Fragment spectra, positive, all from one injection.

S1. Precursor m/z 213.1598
79.0544 4 C6H7+ (C5H14N2O2 lost)
81.0701 7 C6H9+ (C5H12N2O2 lost)
83.0493 4 C5H7O+ (C6H14N2O lost)
84.0809 8 C5H10N+ (C6H11NO2 lost)
85.0285 4 C4H5O2+ (C7H16N2 lost)
86.0965 60 C5H12N+ (C6H9NO2 lost)
91.0542 7 C7H7+ (C4H14N2O2 lost)
93.0699 8 C7H9+ (C4H12N2O2 lost)
95.0492 4 C6H7O+ (C5H14N2O lost)
95.0855 4 C7H11+ (C4H10N2O2 lost)
97.0648 5 C6H9O+ (C5H12N2O lost)
99.0440 4 C5H7O2+ (C6H14N2 lost)
100.0757 8 C5H10NO+ (C6H11NO lost)
107.0855 18 C8H11+ (C3H10N2O2 lost)
109.0649 6 C7H9O+ (C4H12N2O lost)
111.0804 7 C7H11O+ (C4H10N2O lost)
114.0914 13 C6H12NO+ (C5H9NO lost)
121.1012 7 C9H13+ (C2H8N2O2 lost)
125.0598 5 C7H9O2+ (C4H12N2 lost)
125.0960 6 C8H13O+ (C3H8N2O lost)
131.0855 4 C10H11+ (CH10N2O2 lost)
135.0805 30 C9H11O+ (C2H10N2O lost)
139.0754 4 C8H11O2+ (C3H10N2 lost)
140.1434 54 C9H18N+ (C2H3NO2 lost)
149.0962 12 C10H13O+ (CH8N2O lost)
153.0549 4
153.0910 16 C9H13O2+ (C2H8N2 lost)
165.1387 6 C10H17N2+ (CH4O2 lost)
167.1068 23 C10H15O2+ (CH6N2 lost)
168.1384 48 C10H18NO+ (CH3NO lost)
177.0910 8
181.0865 4
185.1649 45 C10H21N2O+ (CO lost)
195.1016 19
195.1364 4
213.1594 100 C11H21N2O2+ precursor
Call: Ion formula probably C11H21N2O2+. Class: Carboxylic acids and derivatives. (p = 0.84). tR 4.9 min.

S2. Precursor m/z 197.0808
81.0700 10 C6H9+ (C4H4O4 lost)
83.0492 6 C5H7O+ (C5H6O3 lost)
91.0542 12 C7H7+ (C3H6O4 lost)
93.0699 32 C7H9+ (C3H4O4 lost)
95.0491 19 C6H7O+ (C4H6O3 lost)
95.0855 12 C7H11+ (C3H2O4 lost)
97.0648 11 C6H9O+ (C4H4O3 lost)
99.0440 59 C5H7O2+ (C5H6O2 lost)
105.0699 13 C8H9+ (C2H4O4 lost)
107.0855 24 C8H11+ (C2H2O4 lost)
109.0648 17 C7H9O+ (C3H4O3 lost)
109.1012 17 C8H13+ (C2O4 lost)
113.0597 11 C6H9O2+ (C4H4O2 lost)
119.0855 23 C9H11+ (CH2O4 lost)
121.0648 9 C8H9O+ (C2H4O3 lost)
123.0440 10 C7H7O2+ (C3H6O2 lost)
123.0804 13 C8H11O+ (C2H2O3 lost)
125.0597 6 C7H9O2+ (C3H4O2 lost)
133.1011 47
135.0803 8 C9H11O+ (CH2O3 lost)
135.1167 17
137.0597 15 C8H9O2+ (C2H4O2 lost)
137.0961 39
139.0752 6 C8H11O2+ (C2H2O2 lost)
140.0467 43 C7H8O3+•
141.0909 6 C8H13O2+ (C2O2 lost)
151.0754 15 C9H11O2+ (CH2O2 lost)
151.1117 50
155.0702 84 C8H11O3+ (C2H2O lost)
155.1061 8
161.0961 24
169.1222 7
179.0724 8
179.1066 100
182.0835 9
197.0821 24 C10H13O4+ precursor
Call: Ion formula C10H13O4+; adduct and structure open. (p = 1.00). tR 4.8 min.

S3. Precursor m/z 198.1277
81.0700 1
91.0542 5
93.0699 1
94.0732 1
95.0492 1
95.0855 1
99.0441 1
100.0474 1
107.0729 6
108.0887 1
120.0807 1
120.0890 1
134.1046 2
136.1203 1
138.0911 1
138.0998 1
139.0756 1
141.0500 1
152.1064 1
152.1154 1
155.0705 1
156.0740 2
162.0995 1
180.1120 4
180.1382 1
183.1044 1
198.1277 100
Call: Ion formula C14H16N+; adduct and structure open. tR 4.8 min.

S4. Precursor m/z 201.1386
79.0544 1
81.0700 4 C6H9+ (C7H8N2 lost)
85.0649 2
86.0965 2 C5H12N+ (C8H5N lost)
91.0542 7 C7H7+ (C6H10N2 lost)
93.0699 5 C7H9+ (C6H8N2 lost)
95.0492 1
95.0855 11 C7H11+ (C6H6N2 lost)
97.0648 1
101.0234 4
105.0699 2 C8H9+ (C5H8N2 lost)
107.0855 2 C8H11+ (C5H6N2 lost)
109.0648 1
109.1012 9 C8H13+ (C5H4N2 lost)
113.0597 2
119.0855 29 C9H11+ (C4H6N2 lost)
121.1012 1
123.0804 3
127.1116 1
133.1012 1
137.0961 32
141.0546 1
141.0909 1
147.0804 4
151.0753 1
155.1066 6
165.0910 6
183.1018 4
186.1149 1
201.1384 100 C13H17N2+ precursor
Call: Ion formula probably C13H17N2+. (p = 0.63). tR 4.9 min.

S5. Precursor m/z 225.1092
95.0491 5 C6H7O+ (C4H11NaO3 lost)
99.0441 4 C5H7O2+ (C5H11NaO2 lost)
105.0699 3
107.0855 3
109.0648 7 C7H9O+ (C3H9NaO3 lost)
119.0856 4 C9H11+ (CH7NaO4 lost)
123.0804 4 C8H11O+ (C2H7NaO3 lost)
133.1012 3
135.0805 4 C9H11O+ (CH7NaO3 lost)
137.0961 4
147.0805 3
149.0962 5 C10H13O+ (H5NaO3 lost)
150.0914 4
151.0754 3
161.0961 5
163.0727 100 C8H12NaO2+ (C2H6O2 lost)
165.0548 3
165.0894 16 C8H14NaO2+ (C2H4O2 lost)
179.1066 6
207.1013 7
207.1370 8
225.1057 9
Call: Ion formula probably C10H18NaO4+. The call may need more than this one scan. (p = 0.67). tR 4.9 min.

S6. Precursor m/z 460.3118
87.0442 7 C4H7O2+
89.0598 100 C4H9O2+
117.0910 94 C6H13O2+
133.0860 67 C6H13O3+
161.1173 25 C8H17O3+
177.1124 18 C8H17O4+
182.1906 5 C12H24N+
443.2855 16 C20H43O10+ (NH3 lost)
Call: Likely PEG-10EO, CCOCCOCCOCCOCCOCCOCCOCCOCCOCCO (C20H42O10, [M+NH4]+). Class: Organooxygen compounds. (p = 0.72). tR 4.9 min.
Chance of each structure for C20H42O10 [M+NH4]+: PEG-10EO, CCOCCOCCOCCOCCOCCOCCOCCOCCOCCO, p=72% | something else, p=28%

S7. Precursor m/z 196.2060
81.0700 1 C6H9+ (C7H17N lost)
83.0856 6 C6H11+ (C7H15N lost)
98.9841 4
113.9637 1
114.1277 18 C7H16N+ (C6H10 lost)
155.0703 1
164.0703 1
178.0864 1
181.0886 1
196.2057 100 C13H26N+ precursor
Call: [M+H]+ of C13H25N; a weak lead is N,N-Dicyclohexylmethylamine, CN(C1CCCCC1)C1CCCCC1 or something close to it. (p = 0.55). tR 4.9 min.
Chance of each structure for C13H25N [M+H]+: N,N-Dicyclohexylmethylamine, CN(C1CCCCC1)C1CCCCC1, p=27% | N-hept-6-enylcyclohexanamine, C=CCCCCCNC1CCCCC1, p=7% | something else, p=66%

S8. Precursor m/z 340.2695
80.0546 13
85.0650 5 C5H9O+
87.0442 18 C4H7O2+
89.0598 78 C4H9O2+
96.0445 3
99.0440 6 C5H7O2+
99.0805 4
101.0598 13 C5H9O2+
102.0677 10
103.0754 100 C5H11O2+
115.0755 8 C6H11O2+
117.0911 42 C6H13O2+
121.0647 3
124.0815 4
129.0907 3
131.0702 4 C6H11O3+
133.0860 37 C6H13O3+
146.0941 3
147.0913 3
161.1173 35 C8H17O3+ (C8H21NO3 lost)
167.0706 4
173.0811 10 C8H13O4+ (C8H25NO2 lost)
175.1330 11 C9H19O3+ (C7H19NO3 lost)
177.1128 8 C8H17O4+ (C8H21NO2 lost)
179.1281 10 C8H19O4+ (C8H19NO2 lost)
219.1595 10
237.1696 5 C11H25O5+ (C5H13NO lost)
295.2117 63 C14H31O6+ (C2H7N lost)
322.2023 4
Call: Ion formula probably C16H38NO6+. (p = 0.59). tR 4.8 min.
Chance of each structure for C16H34O6 [M+NH4]+: CC(C)OCCOCCOCCOCCOCCOC(C)C, p=10% | something else, p=90%

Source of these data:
Source given for the study: environmental samples
Instrument: Q Exactive
Material: aerosol filter extract
Data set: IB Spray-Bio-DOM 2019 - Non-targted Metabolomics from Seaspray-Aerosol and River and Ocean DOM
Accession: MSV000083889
